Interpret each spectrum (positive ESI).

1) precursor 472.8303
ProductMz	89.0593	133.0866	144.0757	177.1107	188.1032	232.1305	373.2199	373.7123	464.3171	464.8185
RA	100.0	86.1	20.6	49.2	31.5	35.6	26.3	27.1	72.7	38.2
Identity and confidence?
Fragments with one fitting formula: 89.0593 C4H9O2+. Commonly read as 89.0593 (polyethylene glycol unit), though other structures fit. No confident formula. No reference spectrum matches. Observed at 412 s.

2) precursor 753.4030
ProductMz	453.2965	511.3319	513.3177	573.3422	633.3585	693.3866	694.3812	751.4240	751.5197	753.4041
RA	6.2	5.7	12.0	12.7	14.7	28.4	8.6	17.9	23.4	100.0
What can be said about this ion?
No confident formula. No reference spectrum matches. Observed at 406 s.

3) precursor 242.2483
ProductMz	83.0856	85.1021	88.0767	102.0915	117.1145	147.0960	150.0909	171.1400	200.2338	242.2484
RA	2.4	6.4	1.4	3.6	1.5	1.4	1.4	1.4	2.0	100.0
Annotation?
Ion formula C15H32NO+; adduct and structure open. A better scan would help confirm this. Observed at 410 s.

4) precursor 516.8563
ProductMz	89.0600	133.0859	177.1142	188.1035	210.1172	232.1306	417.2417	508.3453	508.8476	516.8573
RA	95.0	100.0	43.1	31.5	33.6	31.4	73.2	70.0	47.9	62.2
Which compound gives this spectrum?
Fragments with one fitting formula: 133.0859 C6H13O3+, 89.0600 C4H9O2+. Commonly read as 133.0859 (polyethylene glycol unit), 89.0600 (polyethylene glycol unit), though other structures fit. No confident formula. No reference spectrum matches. Observed at 410 s.

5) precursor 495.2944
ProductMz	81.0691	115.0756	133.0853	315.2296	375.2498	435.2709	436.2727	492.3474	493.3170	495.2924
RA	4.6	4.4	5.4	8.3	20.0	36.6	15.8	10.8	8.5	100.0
label	C6H9+	C6H11O2+	C6H13O3+	C19H32NaO2+ (loss of C6H12O6)	C21H36NaO4+ (loss of C4H8O4)	C23H40NaO6+ (loss of C2H4O2)	-	-	-	C25H44NaO8+ precursor
What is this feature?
Tentative composition C25H44NaO8+. A better scan would help confirm this. Observed at 408 s.

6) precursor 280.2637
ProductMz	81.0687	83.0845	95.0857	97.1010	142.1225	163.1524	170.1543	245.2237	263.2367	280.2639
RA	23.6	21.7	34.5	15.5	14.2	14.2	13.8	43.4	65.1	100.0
label	-	C6H11+ (loss of C12H23NO)	C7H11+ (loss of C11H23NO)	C7H13+ (loss of C11H21NO)	C8H16NO+ (loss of C10H18)	-	C10H20NO+ (loss of C8H14)	-	C18H31O+ (loss of NH3)	C18H34NO+ precursor
What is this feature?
Tentatively the lipid FA 18:2 amide (C18H33NO, [M+H]+). Observed at 412 s.

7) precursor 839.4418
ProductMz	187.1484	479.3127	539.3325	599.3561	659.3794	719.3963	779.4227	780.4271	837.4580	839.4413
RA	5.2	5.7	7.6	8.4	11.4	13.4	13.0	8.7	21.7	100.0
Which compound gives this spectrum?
Tentative composition C41H68NaO16+. A better scan would help confirm this. Observed at 409 s.

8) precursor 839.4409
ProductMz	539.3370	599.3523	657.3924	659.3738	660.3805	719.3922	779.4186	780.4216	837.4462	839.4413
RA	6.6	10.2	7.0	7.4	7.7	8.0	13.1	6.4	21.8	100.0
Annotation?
Tentative composition C41H68NaO16+. A better scan would help confirm this. Observed at 409 s.

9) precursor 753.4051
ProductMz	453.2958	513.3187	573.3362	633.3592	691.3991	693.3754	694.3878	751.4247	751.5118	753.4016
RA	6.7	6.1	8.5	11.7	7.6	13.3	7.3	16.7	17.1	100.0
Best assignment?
No confident formula. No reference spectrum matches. Observed at 408 s.

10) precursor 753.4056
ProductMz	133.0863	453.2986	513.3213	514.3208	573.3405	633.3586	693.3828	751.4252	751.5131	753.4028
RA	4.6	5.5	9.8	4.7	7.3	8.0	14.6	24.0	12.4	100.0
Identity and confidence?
Neutral losses: C2H4O2 to 693.3828, C6H12O6 to 573.3405. No confident formula. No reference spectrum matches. Observed at 407 s.

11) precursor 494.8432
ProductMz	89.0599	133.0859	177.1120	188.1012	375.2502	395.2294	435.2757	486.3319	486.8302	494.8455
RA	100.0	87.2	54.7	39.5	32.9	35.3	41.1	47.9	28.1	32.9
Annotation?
Fragments with one fitting formula: 133.0859 C6H13O3+, 89.0599 C4H9O2+. Commonly read as 133.0859 (polyethylene glycol unit), 89.0599 (polyethylene glycol unit), though other structures fit. No confident formula. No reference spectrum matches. Observed at 411 s.

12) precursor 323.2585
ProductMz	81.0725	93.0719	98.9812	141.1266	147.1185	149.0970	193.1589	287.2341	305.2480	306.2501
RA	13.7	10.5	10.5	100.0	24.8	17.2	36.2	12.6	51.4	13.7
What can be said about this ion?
C20H35O3+; most likely C20H34O3 as [M+H]+. No structure assigned. Observed at 408 s.

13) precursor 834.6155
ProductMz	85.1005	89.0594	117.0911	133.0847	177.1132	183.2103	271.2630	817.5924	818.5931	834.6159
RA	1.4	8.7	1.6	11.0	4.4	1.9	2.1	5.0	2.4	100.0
label	C6H13+	C4H9O2+	C6H13O2+	C6H13O3+	-	C13H27+	C17H35O2+	-	-	C41H88NO15+ precursor
Which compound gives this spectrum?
Tentative composition C41H88NO15+. A better scan would help confirm this. Observed at 414 s.
Possible structures for C41H84O15 [M+NH4]+ (probability): 0.19 CCCCCCCCCCCCCOCCOCCOCCOCCOCCOCCOCCOCCOCCOCCOCCOCCOCCOCCO; 0.81 not listed

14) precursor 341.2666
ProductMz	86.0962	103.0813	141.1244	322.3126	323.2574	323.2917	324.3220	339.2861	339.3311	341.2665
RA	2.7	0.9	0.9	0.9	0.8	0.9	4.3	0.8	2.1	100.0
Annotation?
Fragments with one fitting formula: 86.0962 C5H12N+. Commonly read as 86.0962 (leucine or isoleucine immonium), though other structures fit. No confident formula. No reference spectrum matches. Observed at 406 s.

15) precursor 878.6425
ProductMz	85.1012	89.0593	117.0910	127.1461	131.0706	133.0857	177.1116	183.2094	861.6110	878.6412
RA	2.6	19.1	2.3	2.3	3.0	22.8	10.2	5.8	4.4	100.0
label	C6H13+	C4H9O2+	C6H13O2+	-	C6H11O3+	C6H13O3+	-	C13H27+	C43H89O16+ (loss of NH3)	C43H92NO16+ precursor
What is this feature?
[M+NH4]+ of C43H88O16; a weak lead is CCCCCCCCCCCCCOCCOCCOCCOCCOCCOCCOCCOCCOCCOCCOCCOCCOCCOCCOCCO or something close to it. A better scan would help confirm this. Observed at 412 s.
Possible structures for C43H88O16 [M+NH4]+ (probability): 0.65 CCCCCCCCCCCCCOCCOCCOCCOCCOCCOCCOCCOCCOCCOCCOCCOCCOCCOCCOCCO; 0.35 not listed

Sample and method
Source: Homo sapiens
Instrument: maXis
Study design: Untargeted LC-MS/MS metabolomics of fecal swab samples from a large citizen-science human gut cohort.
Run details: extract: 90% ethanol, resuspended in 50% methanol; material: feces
Data set: AmericanGut3K dataset
Accession: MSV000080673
